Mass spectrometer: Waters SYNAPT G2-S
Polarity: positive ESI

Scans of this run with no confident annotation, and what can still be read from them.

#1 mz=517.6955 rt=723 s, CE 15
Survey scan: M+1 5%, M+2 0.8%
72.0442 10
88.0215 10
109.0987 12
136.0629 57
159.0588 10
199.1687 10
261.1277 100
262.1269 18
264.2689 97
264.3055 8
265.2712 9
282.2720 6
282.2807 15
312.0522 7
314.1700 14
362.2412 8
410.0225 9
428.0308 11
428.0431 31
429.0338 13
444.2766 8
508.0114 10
Reads as multiply charged ion. This ion alone may not settle the call. Confidence 0.90.

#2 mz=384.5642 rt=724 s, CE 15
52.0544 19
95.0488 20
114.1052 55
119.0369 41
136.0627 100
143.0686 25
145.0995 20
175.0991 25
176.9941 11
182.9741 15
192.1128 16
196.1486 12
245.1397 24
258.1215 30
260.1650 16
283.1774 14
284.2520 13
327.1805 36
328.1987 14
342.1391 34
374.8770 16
Reads as multiply charged ion. This ion alone may not settle the call. Confidence 0.90.

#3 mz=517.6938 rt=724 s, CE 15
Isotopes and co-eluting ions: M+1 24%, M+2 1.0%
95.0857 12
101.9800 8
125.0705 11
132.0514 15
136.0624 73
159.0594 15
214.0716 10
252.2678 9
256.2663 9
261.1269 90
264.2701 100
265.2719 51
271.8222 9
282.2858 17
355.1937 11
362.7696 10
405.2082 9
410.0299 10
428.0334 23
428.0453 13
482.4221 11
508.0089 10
Reads as multiply charged ion. This ion alone may not settle the call. Confidence 0.90.
